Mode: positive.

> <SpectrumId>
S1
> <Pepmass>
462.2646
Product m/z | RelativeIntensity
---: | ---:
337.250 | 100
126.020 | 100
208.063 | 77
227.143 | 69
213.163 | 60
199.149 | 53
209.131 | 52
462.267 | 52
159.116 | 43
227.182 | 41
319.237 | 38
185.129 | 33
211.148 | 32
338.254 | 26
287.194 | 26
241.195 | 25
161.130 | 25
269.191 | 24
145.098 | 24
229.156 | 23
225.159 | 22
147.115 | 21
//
Ion formula probably C26H40NO4S+. tR 253 s.

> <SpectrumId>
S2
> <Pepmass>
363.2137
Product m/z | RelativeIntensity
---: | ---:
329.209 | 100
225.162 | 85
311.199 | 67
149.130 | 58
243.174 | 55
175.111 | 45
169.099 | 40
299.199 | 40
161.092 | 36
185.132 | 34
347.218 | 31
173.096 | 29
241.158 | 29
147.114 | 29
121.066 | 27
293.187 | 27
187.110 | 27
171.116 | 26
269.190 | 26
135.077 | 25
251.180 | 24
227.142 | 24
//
Losses from the precursor: CH2O2 + H2O to 299.199. Fragments: 299.199 C20H27O2+, 243.174 C17H23O+, 225.162 C17H21+, 175.111 C12H15O+, 169.099 C13H13+, 149.130 C11H17+. C21H31O5+; most likely C21H30O5 as [M+H]+. No structure assigned. tR 231 s.
Candidates for C21H30O5 [M+H]+, with the chance of each: Hydrocortisone, CC12CCC(=O)C=C1CCC1C2C(O)CC2(C)C1CCC2(O)C(=O)CO, p=8% | 17,19,21-Trihydroxypregn-4-ene-3,20-dione, CC12CCC3C(CCC4=CC(=O)CCC43CO)C1CCC2(O)C(=O)CO, p=5% | 5beta-Dihydroaldosterone, CC12CCC(=O)CC1CCC1C2C(O)CC2(C=O)C(C(=O)CO)CCC12, p=3% | other, p=84%

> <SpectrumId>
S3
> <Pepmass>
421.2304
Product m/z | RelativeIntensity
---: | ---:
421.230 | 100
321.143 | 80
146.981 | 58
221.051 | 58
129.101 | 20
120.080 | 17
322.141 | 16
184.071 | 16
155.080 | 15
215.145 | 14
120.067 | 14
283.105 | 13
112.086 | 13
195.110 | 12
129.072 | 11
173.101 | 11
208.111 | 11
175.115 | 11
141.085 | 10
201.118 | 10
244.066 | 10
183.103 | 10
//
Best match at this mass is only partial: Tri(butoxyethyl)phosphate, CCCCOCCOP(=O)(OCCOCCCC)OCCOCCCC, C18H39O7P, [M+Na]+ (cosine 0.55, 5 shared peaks). tR 193 s.

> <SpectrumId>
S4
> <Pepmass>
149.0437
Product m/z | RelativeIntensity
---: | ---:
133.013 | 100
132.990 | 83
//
Ion formula probably C5H9O5+. Another ion of the same compound would help confirm this. tR 191 s.

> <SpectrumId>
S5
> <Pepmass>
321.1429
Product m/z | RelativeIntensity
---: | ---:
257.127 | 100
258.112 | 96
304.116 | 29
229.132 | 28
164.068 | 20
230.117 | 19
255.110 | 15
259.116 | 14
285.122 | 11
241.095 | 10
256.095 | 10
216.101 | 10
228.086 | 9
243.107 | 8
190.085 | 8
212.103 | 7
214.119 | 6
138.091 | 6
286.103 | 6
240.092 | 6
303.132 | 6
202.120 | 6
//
Losses from the precursor: NH3 to 304.116, 2 H2O to 285.122, CH2O2 + H2O to 257.127. C16H21N2O5+; most likely C16H20N2O5 as [M+H]+. No structure assigned. tR 209 s.

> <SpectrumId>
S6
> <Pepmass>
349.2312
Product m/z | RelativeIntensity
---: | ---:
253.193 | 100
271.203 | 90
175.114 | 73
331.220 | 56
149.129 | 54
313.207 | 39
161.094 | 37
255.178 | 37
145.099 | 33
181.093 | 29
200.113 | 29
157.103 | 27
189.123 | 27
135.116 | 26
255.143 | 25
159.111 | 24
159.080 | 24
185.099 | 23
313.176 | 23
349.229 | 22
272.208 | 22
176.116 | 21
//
Losses from the precursor: H2O to 331.220, 2 H2O to 313.207. tR 198 s.

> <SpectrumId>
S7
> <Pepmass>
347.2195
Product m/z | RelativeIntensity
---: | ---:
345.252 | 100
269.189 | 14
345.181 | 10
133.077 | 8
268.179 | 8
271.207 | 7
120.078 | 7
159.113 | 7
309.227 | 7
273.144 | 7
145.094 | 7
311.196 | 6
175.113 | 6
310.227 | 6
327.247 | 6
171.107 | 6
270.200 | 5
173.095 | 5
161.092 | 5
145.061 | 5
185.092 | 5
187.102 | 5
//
Ion formula probably C21H31O4+. Some main peaks are unassigned, so the spectrum may be mixed. tR 221 s.

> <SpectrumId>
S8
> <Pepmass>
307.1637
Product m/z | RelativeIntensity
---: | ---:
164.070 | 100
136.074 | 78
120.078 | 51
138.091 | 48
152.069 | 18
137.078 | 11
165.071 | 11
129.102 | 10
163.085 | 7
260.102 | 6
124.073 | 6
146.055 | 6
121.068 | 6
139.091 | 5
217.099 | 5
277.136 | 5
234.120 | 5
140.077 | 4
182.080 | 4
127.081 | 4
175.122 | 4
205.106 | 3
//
Ion formula C16H23N2O4+; adduct and structure open. A better scan would help confirm this. tR 194 s.

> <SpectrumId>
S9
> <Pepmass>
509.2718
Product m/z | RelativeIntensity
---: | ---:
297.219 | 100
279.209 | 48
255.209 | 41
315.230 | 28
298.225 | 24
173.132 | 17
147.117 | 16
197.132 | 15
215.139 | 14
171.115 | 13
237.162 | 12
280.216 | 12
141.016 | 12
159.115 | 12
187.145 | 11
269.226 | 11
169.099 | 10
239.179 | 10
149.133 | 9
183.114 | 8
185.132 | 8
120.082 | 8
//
Ion formula probably C27H41O9+. A better scan would help confirm this. tR 195 s.

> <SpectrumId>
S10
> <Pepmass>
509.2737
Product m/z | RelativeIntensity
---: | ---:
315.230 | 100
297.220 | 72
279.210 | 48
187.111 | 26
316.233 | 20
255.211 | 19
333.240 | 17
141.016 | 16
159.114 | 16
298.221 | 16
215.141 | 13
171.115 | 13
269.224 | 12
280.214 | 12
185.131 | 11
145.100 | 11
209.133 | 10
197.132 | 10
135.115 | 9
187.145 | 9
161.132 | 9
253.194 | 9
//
Losses from the precursor: C6H8O6 to 333.240. Ion formula probably C27H41O9+. A better scan would help confirm this. tR 235 s.

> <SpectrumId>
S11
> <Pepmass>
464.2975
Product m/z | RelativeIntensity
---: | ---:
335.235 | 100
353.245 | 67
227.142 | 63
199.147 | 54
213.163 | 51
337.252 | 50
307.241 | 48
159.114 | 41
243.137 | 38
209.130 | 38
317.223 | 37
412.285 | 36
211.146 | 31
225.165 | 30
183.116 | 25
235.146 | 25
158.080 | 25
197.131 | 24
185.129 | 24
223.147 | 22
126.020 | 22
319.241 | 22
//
C26H42NO6+; most likely C26H41NO6 as [M+H]+. No structure assigned. Likely class: Steroids and steroid derivatives. A better scan would help confirm this. tR 257 s.
Candidates for C26H41NO6 [M+H]+, with the chance of each: 7-oxo-glycodeoxycholate, CC(CCC(=O)NCC(=O)O)C1CCC2C3C(=O)CC4CC(O)CCC4(C)C3CC(O)C12C, p=44% | other, p=56%

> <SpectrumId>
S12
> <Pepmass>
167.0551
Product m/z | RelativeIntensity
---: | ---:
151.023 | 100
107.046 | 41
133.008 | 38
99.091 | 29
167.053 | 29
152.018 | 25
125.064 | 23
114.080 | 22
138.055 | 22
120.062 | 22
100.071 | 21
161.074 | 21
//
Ion formula probably C5H11O6+. A better scan would help confirm this. Some main peaks are unassigned, so the spectrum may be mixed. tR 190 s.

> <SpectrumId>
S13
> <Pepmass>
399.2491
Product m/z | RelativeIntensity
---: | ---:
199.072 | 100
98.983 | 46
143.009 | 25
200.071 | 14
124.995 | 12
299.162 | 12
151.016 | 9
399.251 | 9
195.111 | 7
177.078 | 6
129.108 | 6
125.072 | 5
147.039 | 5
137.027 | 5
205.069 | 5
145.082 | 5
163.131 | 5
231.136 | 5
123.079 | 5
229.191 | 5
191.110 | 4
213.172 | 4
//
Tentatively Tri(butoxyethyl)phosphate, CCCCOCCOP(=O)(OCCOCCCC)OCCOCCCC (C18H39O7P, [M+H]+). tR 250 s.
Candidates for C18H39O7P [M+H]+, with the chance of each: Tri(butoxyethyl)phosphate, CCCCOCCOP(=O)(OCCOCCCC)OCCOCCCC, p=78% | tris[1-(2-methylpropoxy)ethyl] phosphate, CC(C)COC(C)OP(=O)(OC(C)OCC(C)C)OC(C)OCC(C)C, p=12% | other, p=10%

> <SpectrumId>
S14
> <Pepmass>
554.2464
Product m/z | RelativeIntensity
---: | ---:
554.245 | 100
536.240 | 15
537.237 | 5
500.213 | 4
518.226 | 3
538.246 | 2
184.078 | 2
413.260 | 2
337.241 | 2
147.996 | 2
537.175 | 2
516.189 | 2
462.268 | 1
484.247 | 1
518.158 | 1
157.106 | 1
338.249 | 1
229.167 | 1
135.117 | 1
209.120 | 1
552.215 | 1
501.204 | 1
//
Losses from the precursor: 2 H2O to 518.226, 3 H2O to 500.213. Low-mass fragments fit 135.117 C10H15+. tR 256 s.

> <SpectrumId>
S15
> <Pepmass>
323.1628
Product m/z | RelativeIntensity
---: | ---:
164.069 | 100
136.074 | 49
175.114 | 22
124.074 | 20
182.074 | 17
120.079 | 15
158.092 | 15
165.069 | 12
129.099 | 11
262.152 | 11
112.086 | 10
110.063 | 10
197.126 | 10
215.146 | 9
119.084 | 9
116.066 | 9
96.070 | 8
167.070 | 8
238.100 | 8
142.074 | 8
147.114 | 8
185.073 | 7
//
Candidate ion formulas, none certain: C13H27N2O5S+ (score 0.22, explains 84%). tR 190 s.

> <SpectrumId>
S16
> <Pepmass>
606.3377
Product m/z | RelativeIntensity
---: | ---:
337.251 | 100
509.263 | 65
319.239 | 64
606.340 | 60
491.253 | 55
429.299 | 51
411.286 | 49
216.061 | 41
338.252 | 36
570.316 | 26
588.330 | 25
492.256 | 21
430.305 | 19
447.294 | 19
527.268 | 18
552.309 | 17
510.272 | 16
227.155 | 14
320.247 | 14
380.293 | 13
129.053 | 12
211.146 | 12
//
Losses from the precursor: H2O to 588.330, 2 H2O to 570.316. Candidate ion formulas, none certain: C29H53NO10P+ (score 0.66, explains 100%); C31H48N3O9+ (score 0.13, explains 100%). Top candidate: [M+H]+ of C29H52NO10P. tR 258 s.

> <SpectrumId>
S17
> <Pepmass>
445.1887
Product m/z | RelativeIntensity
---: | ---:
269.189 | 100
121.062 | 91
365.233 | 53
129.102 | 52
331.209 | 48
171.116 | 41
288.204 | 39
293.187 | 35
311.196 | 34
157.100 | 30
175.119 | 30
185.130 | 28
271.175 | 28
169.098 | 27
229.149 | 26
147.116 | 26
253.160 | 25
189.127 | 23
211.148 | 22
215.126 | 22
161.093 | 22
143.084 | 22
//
Losses from the precursor: SO3 to 365.233. Low-mass fragments fit 171.116 C13H15+, 147.116 C11H15+. Candidate ion formulas, none certain: C22H29N4O4S+ (score 0.17, explains 96%). tR 212 s.

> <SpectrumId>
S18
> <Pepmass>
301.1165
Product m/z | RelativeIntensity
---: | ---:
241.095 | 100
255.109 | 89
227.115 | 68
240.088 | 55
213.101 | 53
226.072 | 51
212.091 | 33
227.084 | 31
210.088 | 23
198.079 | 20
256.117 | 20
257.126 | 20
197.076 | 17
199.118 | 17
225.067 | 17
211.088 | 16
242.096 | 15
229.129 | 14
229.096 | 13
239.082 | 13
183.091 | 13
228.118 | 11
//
Losses from the precursor: CO2 to 257.126, CH2O2 to 255.109, C2H4O2 to 241.095, C2H2O3 to 227.115. Assigned ions: 255.109 C15H15N2O2+, 241.095 C14H13N2O2+. C16H17N2O4+; most likely C16H16N2O4 as [M+H]+. No structure assigned. tR 251 s.

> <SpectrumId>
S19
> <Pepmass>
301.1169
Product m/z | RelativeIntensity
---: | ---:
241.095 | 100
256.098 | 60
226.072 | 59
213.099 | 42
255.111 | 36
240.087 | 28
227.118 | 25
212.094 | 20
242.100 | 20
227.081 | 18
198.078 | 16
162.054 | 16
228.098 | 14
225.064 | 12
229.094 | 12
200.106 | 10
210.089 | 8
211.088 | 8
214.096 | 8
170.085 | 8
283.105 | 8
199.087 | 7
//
Losses from the precursor: CH2O2 to 255.111, C2H4O2 to 241.095, C2H2O3 to 227.118. Peaks explained: 255.111 C15H15N2O2+, 241.095 C14H13N2O2+, 227.118 C14H15N2O+, 227.081 C13H11N2O2+, 213.099 C13H13N2O+, 162.054 C9H8NO2+. C16H17N2O4+; most likely C16H16N2O4 as [M+H]+. No structure assigned. tR 199 s.
Candidates for C16H16N2O4 [M+H]+, with the chance of each: C=CC1=C(C)C(=CC2=NC(=O)C(CCC(=O)O)=C2C)NC1=O, p=15% | CCc1cc(=O)n(C)c2c1C(=O)C1=C(NC(O)C=C1C)C2=O, p=4% | other, p=81%

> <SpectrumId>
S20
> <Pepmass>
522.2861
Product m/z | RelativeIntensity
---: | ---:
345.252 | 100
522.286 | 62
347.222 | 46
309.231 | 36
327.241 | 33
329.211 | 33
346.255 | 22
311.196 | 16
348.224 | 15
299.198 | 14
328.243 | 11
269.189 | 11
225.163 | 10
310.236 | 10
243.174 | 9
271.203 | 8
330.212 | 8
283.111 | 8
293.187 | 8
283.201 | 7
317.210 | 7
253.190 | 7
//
Ion formula probably C26H45NNaO6S+. Another ion of the same compound would help confirm this. tR 231 s.

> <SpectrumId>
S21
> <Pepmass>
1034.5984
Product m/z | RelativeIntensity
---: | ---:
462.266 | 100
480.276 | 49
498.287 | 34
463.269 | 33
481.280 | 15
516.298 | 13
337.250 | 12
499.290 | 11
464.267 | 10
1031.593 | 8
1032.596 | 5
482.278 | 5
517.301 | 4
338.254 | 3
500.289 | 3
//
Ion formula probably C46H92N5O16S2+. Another ion of the same compound would help confirm this. tR 247 s.

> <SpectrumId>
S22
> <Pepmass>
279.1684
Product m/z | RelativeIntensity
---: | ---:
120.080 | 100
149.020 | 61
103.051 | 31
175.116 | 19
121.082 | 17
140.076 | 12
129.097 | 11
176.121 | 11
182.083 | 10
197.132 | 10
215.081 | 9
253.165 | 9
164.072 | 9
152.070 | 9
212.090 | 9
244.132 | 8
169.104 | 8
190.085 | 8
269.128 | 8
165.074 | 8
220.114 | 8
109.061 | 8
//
[M+H]+ of C15H22N2O3; a weak lead is 2-[[(2S)-2-amino-3-phenylpropanoyl]amino]hexanoic acid, CCCCC(NC(=O)C(N)Cc1ccccc1)C(=O)O or something close to it. Likely class: Carboxylic acids and derivatives. A better scan would help confirm this. tR 192 s.

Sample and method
Source given for the study: animalia
Instrument: maXis
Preparation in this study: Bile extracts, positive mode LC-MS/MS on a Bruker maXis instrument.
Method: positive mode LC-MS/MS, maXis
Material: bile
Study: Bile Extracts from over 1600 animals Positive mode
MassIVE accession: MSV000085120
